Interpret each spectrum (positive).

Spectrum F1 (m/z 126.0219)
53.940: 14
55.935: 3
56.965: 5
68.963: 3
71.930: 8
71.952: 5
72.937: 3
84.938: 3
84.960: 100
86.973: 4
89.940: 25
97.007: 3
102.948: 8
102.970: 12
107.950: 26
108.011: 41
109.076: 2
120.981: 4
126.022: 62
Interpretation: Ion formula C2H8NO3S+; adduct and structure open. Much of the strong signal is not assigned to this ion. RT = 0.4 min

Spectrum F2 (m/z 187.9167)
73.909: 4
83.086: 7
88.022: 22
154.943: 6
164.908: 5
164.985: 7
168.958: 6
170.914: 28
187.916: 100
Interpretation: Reads as inorganic or metal-containing ion. A better scan would help confirm this. (p = 0.78). RT = 0.4 min

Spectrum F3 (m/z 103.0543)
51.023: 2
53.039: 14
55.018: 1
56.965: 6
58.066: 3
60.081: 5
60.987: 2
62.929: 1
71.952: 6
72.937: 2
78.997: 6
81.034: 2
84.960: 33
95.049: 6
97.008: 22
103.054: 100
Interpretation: Ion formula C8H7+; adduct and structure open. Another ion of the same compound would help confirm this. RT = 0.5 min

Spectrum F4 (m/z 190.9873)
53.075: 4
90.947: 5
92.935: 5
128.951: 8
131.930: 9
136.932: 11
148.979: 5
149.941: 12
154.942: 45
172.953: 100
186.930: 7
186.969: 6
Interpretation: Reads as inorganic or metal-containing ion. (p = 0.80). RT = 0.4 min

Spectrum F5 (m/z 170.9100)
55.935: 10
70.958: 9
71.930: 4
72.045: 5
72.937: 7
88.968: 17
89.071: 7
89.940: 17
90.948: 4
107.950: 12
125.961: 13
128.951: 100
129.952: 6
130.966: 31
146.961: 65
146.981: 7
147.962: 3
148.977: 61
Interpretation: Reads as inorganic or metal-containing ion. (p = 0.80). RT = 0.5 min

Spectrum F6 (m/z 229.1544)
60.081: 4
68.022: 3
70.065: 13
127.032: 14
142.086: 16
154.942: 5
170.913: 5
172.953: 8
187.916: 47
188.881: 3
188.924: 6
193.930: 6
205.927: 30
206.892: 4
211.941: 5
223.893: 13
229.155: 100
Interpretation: Ion formula probably C11H21N2O3+. A better scan would help confirm this. RT = 0.4 min

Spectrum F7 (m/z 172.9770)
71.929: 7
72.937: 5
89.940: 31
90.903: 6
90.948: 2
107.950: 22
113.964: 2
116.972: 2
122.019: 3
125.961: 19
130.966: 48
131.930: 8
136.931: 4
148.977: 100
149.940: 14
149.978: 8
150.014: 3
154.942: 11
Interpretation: Reads as inorganic or metal-containing ion. (p = 0.80). RT = 0.5 min

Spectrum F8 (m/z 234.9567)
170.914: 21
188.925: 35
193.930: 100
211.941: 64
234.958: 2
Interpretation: Reads as inorganic or metal-containing ion. (p = 0.80). RT = 0.4 min

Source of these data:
Species: Mus musculus
Mass spectrometer: Q Exactive
Sample: method: C18 reverse phase, positive ESI, Q Exactive; extract: methanol-water (1:1); sex: female
Dataset: ABX 3D Mouse Plates 17-21
